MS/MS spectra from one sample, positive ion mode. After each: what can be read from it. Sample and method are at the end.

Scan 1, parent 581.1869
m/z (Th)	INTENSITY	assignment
85.029	11	C4H5O2+
107.050	96	C7H7O+
217.049	15	C12H9O4+
259.060	20	C14H11O5+
287.055	37	C15H11O6+
299.092	13	C17H15O5+
301.071	28	C16H13O6+
311.090	15	C18H15O5+
313.071	11	C17H13O6+
325.071	11	C18H13O6+
329.103	30	C18H17O6+
341.102	22	C19H17O6+
343.083	17	C18H15O7+
353.102	77	C20H17O6+
365.102	50
377.102	23
383.113	54	C21H19O7+
389.102	13
395.113	92
407.113	61
413.123	33	C22H21O8+
419.112	75	C24H19O7+
425.123	26
431.134	100	C22H23O9+
443.134	18	C23H23O9+
449.123	60	C25H21O8+
461.124	49	C26H21O8+
467.134	27	C25H23O9+
473.122	15
479.135	42	C26H23O9+
485.145	22	C25H25O10+
491.135	19	C27H23O9+
497.145	58	C26H25O10+
509.140	19
527.159	18
545.165	13	C27H29O12+
Annotation: Likely formula C27H32O14 ([M+H]+, ion C27H33O14+). Confidence 0.81. Observed at 262 s.
Candidates for C27H34O15 [M+H-H2O]+, with the chance of each: Phloretin + C-Hex, C-Hex, O=C(CCc1ccc(O)cc1)c1c(O)c(C2OC(CO)C(O)C(O)C2O)c(O)c(C2OC(CO)C(O)C(O)C2O)c1O (10%); other (90%)

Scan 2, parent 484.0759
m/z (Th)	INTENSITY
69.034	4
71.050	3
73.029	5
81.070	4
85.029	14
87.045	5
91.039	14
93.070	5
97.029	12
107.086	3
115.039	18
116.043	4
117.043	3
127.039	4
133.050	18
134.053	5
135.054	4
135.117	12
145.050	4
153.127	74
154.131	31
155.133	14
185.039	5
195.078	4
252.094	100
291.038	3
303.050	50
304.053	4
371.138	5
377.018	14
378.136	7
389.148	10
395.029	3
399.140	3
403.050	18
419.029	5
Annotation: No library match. Ranked ion formulas (unconfirmed): C13H24N3NaO11PS+ 0.62. Top candidate: [M+Na]+ of C13H24N3O11PS. If C13H24N3NaO11PS+: peaks explained: 377.018 C10H15N2NaO8PS+, 153.127 C10H17O+, 135.117 C10H15+, 97.029 C5H5O2+, 93.070 C7H9+, 91.039 C3H7O3+, 87.045 C4H7O2+, 85.029 C4H5O2+, 81.070 C6H9+, 73.029 C3H5O2+. Observed at 271 s.

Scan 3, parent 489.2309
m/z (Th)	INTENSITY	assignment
333.079	27	C11H18NaO10+
335.095	18	C11H20NaO10+
489.231	100	precursor
Annotation: Likely formula C21H38O11 ([M+Na]+, ion C21H38NaO11+). Confidence 0.99. Observed at 248 s.

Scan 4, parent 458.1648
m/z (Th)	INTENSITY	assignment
70.066	2
80.050	2
84.081	13
85.029	3
97.029	4
100.076	100
110.060	5
127.039	4
128.071	25
144.066	20
146.082	8
163.039	11	C9H7O3+
188.092	2
244.119	3
254.101	7	C12H16NO5+
259.073	14
268.078	6
269.104	4
272.113	24	C12H18NO6+
290.123	9	C12H20NO7+
334.662	2
458.171	6	precursor
Annotation: Tentative composition C20H28NO11+. A better scan would help confirm this. Confidence 0.79. Observed at 229 s.

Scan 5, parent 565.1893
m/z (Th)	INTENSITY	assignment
163.039	2	C9H7O3+
185.042	4	C6H10NaO5+
205.048	3	C9H10NaO4+
206.055	4	C9H11NaO4+•
207.062	1	C9H12NaO4+
361.171	1
368.108	33	C15H21NaO9+•
369.116	4	C15H22NaO9+
370.175	5	C20H27NaO5+•
370.676	1
373.172	1
385.126	1
403.136	11	C19H24NaO8+
565.189	100	precursor
Annotation: Likely formula C25H34O13 ([M+Na]+, ion C25H34NaO13+). Confidence 0.97. Observed at 225 s.
Candidates for C25H34O13 [M+Na]+, with the chance of each: COc1cc(C(O)C(CO)Oc2c(O)cc(CCCO)cc2OC2OC(CO)C(O)C(O)C2O)ccc1O (13%); other (87%)

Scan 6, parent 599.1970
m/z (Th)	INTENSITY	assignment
107.050	100	C7H7O+ hydroxybenzyl
217.050	13	C12H9O4+
235.060	16	C12H11O5+
247.060	11	C13H11O5+
259.060	24	C14H11O5+
277.071	15	C14H13O6+
289.070	10	C15H13O6+
299.091	13	C17H15O5+
301.071	29	C16H13O6+
311.091	13	C18H15O5+
325.071	11	C18H13O6+
329.102	37	C18H17O6+
341.102	39	C19H17O6+
343.082	12	C18H15O7+
353.102	60
365.102	42
377.102	15
383.112	64
389.103	11
395.113	80
407.113	61
413.124	26
419.112	60	C24H19O7+
425.123	28
431.134	69	C22H23O9+
443.136	17
449.123	45	C25H21O8+
461.125	35
467.135	19	C25H23O9+
473.123	10
479.134	26	C26H23O9+
485.144	21	C25H25O10+
491.136	15
497.145	34	C26H25O10+
509.144	17	C27H25O10+
527.156	15	C27H27O11+
Annotation: [M+H]+ of C27H34O15, probably Phloretin + C-Hex, C-Hex, O=C(CCc1ccc(O)cc1)c1c(O)c(C2OC(CO)C(O)C(O)C2O)c(O)c(C2OC(CO)C(O)C(O)C2O)c1O. Likely class: Linear 1,3-diarylpropanoids. Confidence 0.75. Observed at 262 s.
Candidates for C27H34O15 [M+H]+, with the chance of each: Phloretin + C-Hex, C-Hex, O=C(CCc1ccc(O)cc1)c1c(O)c(C2OC(CO)C(O)C(O)C2O)c(O)c(C2OC(CO)C(O)C(O)C2O)c1O (75%); O=C(CCc1cc(C2OC(CO)C(O)C(O)C2O)c(O)c(C2OC(CO)C(O)C(O)C2O)c1)c1c(O)cc(O)cc1O (4%); other (21%)

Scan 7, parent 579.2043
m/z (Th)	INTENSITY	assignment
123.044	6	C7H7O2+
127.039	19	C6H7O3+
135.044	1	C8H7O2+
139.039	9	C7H7O3+
151.039	2	C8H7O3+
163.039	7	C9H7O3+
165.055	2	C9H9O3+
167.034	1	C8H7O4+
187.039	1
189.052	1
243.066	1	C14H11O4+
247.060	6	C13H11O5+
257.044	1
259.060	4	C14H11O5+
271.060	7	C15H11O5+
275.055	7	C14H11O6+
283.060	2	C16H11O5+
287.055	9	C15H11O6+
289.071	8	C15H13O6+
291.086	8	C15H15O6+
299.055	2	C16H11O6+
301.071	6	C16H13O6+
303.086	1	C16H15O6+
352.113	1
353.121	1
409.092	13
411.108	2
417.152	8	C20H26NaO8+
421.093	1
427.102	4
435.107	1
439.102	1
579.205	100	precursor
Annotation: Tentative composition C26H36NaO13+. Confidence 0.63. Observed at 231 s.

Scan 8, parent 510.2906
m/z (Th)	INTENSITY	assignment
71.050	4
85.029	6	C4H5O2+
93.070	3
97.029	4	C5H5O2+
115.039	3
123.117	3
127.039	5	C6H7O3+
133.050	5	C5H9O4+
135.117	7	C10H15+
145.050	8	C6H9O4+
151.112	12	C10H15O+
153.127	100	C10H17O+
163.060	4
169.122	5	C10H17O2+
259.080	2
510.291	22	precursor
Annotation: Tentative composition C23H44NO11+. Confidence 0.62. Observed at 269 s.

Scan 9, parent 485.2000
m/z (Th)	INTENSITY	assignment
71.050	2
73.029	2
81.071	4
85.029	4	C4H5O2+
93.070	5	C7H9+
97.029	3
107.086	4	C8H11+
115.039	4
133.050	7	C5H9O4+
135.117	10	C10H15+
136.120	3
145.050	2
153.128	39	C10H17O+
154.131	29
155.134	7
156.136	2
176.034	2
185.039	5
194.044	5
195.078	5
252.094	100	C20H12+•
253.096	30
261.099	10
262.102	3
273.108	4
291.038	8
292.041	2
378.136	3
379.139	3
418.688	3
419.188	3
485.204	30	precursor
Annotation: Tentative composition C21H34NaO11+. A better scan would help confirm this. Confidence 0.77. Observed at 266 s.

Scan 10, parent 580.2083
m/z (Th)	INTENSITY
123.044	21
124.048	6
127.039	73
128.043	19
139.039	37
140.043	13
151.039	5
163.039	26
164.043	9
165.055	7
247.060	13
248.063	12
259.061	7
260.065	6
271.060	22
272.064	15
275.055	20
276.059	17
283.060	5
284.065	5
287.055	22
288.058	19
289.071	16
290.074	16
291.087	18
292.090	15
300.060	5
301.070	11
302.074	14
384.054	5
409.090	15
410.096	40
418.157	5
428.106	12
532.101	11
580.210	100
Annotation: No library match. Formula: undetermined. Small ions: 127.039 C6H7O3+, 123.044 C7H7O2+. Observed at 232 s.

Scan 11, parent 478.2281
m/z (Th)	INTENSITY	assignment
69.034	4
73.029	9	C3H5O2+
85.029	30	C4H5O2+
97.029	18	C5H5O2+
107.050	99	C7H7O+
115.039	28	C5H7O3+
127.039	20	C6H7O3+
133.050	41	C5H9O4+
145.050	34	C6H9O4+
149.060	11	C9H9O2+
149.096	100	C10H13O+
150.067	3
150.077	11	C5H12NO4+
163.060	11	C6H11O5+
173.060	9	C11H9O2+
173.096	10	C12H13O+
185.096	5	C13H13O+
191.107	7	C12H15O2+
197.096	7	C14H13O+
203.071	7	C12H11O3+
209.118	3
215.107	22	C14H15O2+
223.060	4	C11H11O5+
233.082	7	C13H13O4+
233.117	15	C14H17O3+
239.106	4	C16H15O2+
241.070	5	C11H13O6+
245.117	8	C15H17O3+
257.117	12	C16H17O3+
259.076	8	C18H11O2+
263.128	4
268.078	6
275.128	15
295.101	4	C11H19O9+
316.131	11	C18H20O5+•
329.160	3
Annotation: Tentatively CC(CCc1ccc(O)cc1)OC1OC(COC2OCC(O)(CO)C2O)C(O)C(O)C1O or a related isomer (C21H32O11, [M+NH4]+). Likely class: Fatty Acyls. Confidence 0.61. Observed at 234 s.
Candidates for C21H32O11 [M+NH4]+, with the chance of each: CC(CCc1ccc(O)cc1)OC1OC(COC2OCC(O)(CO)C2O)C(O)C(O)C1O (61%); CC(CCc1ccc(O)cc1)OC1OC(COC2OC(CO)C(O)C2O)C(O)C(O)C1O (6%); CC(CCc1ccc(O)cc1)OC1OC(COC2OCC(O)C(O)C2O)C(O)C(O)C1O (3%); other (30%)

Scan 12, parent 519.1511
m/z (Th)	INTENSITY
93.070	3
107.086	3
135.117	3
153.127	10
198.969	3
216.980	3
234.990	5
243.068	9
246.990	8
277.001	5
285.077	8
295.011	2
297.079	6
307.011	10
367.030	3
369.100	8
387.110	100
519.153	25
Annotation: Tentative composition C25H27O12+. A better scan would help confirm this. Observed at 266 s.

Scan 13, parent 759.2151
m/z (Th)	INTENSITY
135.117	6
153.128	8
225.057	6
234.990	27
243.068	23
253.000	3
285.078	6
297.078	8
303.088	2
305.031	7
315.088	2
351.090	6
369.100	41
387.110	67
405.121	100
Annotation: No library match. Formula: undetermined. Small ions: 153.128 C10H17O+, 135.117 C10H15+. Observed at 224 s.

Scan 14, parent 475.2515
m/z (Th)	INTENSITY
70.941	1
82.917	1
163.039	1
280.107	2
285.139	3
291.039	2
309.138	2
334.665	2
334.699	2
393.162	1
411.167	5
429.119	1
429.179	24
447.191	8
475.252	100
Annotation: Tentative composition C21H40NaO10+. Another ion of the same compound would help confirm this. Observed at 243 s.

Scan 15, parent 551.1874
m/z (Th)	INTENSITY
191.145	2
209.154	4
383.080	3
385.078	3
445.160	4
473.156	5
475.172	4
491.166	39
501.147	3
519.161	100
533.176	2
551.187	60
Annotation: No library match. Formula: undetermined. Precursor loses CH4O to 519.161, C2H4O2 to 491.166. Observed at 247 s.

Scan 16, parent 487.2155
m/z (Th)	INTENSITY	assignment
85.029	1
137.060	1	C8H9O2+
143.002	1
147.044	1	C9H7O2+
217.088	1
231.248	1
302.034	1
312.999	1
323.128	1
333.079	25	C11H18NaO10+
335.095	12	C11H20NaO10+
441.109	1
487.215	100	precursor
Annotation: Tentatively C=CC(C)(CCC=C(C)CO)OC1OC(COC2OCC(O)C(O)C2O)C(O)C(O)C1O or a related isomer (C21H36O11, [M+Na]+). Likely class: Fatty Acyls. Confidence 0.51. Observed at 246 s.
Candidates for C21H36O11 [M+Na]+, with the chance of each: C=CC(C)(CCC=C(C)CO)OC1OC(COC2OCC(O)C(O)C2O)C(O)C(O)C1O (17%); other (83%)

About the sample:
Organism: Betula papyrifera
Mass spectrometer: Orbitrap Fusion
Study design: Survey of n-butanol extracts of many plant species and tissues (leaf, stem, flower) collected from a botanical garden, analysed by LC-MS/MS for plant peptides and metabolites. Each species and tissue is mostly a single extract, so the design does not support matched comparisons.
This injection: setting: botanical garden, adult live plants; material: stem
Data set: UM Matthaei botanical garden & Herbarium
Keywords: Plant peptides
Repository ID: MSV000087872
